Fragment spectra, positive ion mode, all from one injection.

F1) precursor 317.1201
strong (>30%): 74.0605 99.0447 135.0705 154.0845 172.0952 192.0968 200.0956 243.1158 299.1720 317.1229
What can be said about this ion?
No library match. No formula scored well. Fragments with one fitting formula: 99.0447 C5H7O2+, 74.0605 C3H8NO+. tR 296 s.

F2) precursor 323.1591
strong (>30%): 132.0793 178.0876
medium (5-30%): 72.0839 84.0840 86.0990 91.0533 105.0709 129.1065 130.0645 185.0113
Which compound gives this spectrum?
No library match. Ranked ion formulas (unconfirmed): C16H23N2O5+ 0.23. Fragments with one fitting formula: 105.0709 C8H9+. tR 296 s.

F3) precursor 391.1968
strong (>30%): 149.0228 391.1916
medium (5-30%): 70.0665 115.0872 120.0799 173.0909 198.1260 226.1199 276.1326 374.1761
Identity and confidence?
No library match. No formula scored well. Fragments with one fitting formula: 115.0872 C5H11N2O+. tR 296 s.

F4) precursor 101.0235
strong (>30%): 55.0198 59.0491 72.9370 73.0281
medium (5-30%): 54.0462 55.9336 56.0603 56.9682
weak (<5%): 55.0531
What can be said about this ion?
The ion is C4H5O3+. Possibly formed in the source. tR 297 s.

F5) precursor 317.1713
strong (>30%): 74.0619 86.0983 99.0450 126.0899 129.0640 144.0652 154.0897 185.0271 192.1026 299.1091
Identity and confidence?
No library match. No formula scored well. Fragments with one fitting formula: 144.0652 C6H10NO3+, 99.0450 C5H7O2+. tR 298 s.

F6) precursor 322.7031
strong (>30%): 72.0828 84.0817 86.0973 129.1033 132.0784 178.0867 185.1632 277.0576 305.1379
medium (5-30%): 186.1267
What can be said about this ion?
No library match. No formula scored well. Fragments with one fitting formula: 86.0973 C5H12N+, 84.0817 C5H10N+. tR 298 s.

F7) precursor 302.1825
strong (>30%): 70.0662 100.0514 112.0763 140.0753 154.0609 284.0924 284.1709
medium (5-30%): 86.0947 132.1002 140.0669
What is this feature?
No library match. No formula scored well. Fragments with one fitting formula: 70.0662 C4H8N+. tR 300 s.

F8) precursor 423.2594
strong (>30%): 70.0670 213.1228 [C10H17N2O3+]
medium (5-30%): 116.0680 183.1510
weak (<5%): 277.0587 423.2543
What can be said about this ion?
C21H35N4O5+; most likely C21H34N4O5 as [M+H]+. No structure assigned. Likely class: Polypeptides. A better scan would help confirm this. (p = 0.93). tR 300 s.
Candidates for C21H34N4O5 [M+H]+, with the chance of each: CCC(C)C(NC(=O)C1CCCN1)C(=O)N1CCCC1C(=O)N1CCCC1C(=O)O (in silico): 7% | CC(C)CC(NC(=O)C1CCCN1)C(=O)N1CCCC1C(=O)N1CCCC1C(=O)O (in silico): 4% | none of these: 89%

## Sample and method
Source given for the study: vinegar
Mass spectrometer: Agilent 5977B,  TripleTOF5600
Material: commercial vinegar
Project: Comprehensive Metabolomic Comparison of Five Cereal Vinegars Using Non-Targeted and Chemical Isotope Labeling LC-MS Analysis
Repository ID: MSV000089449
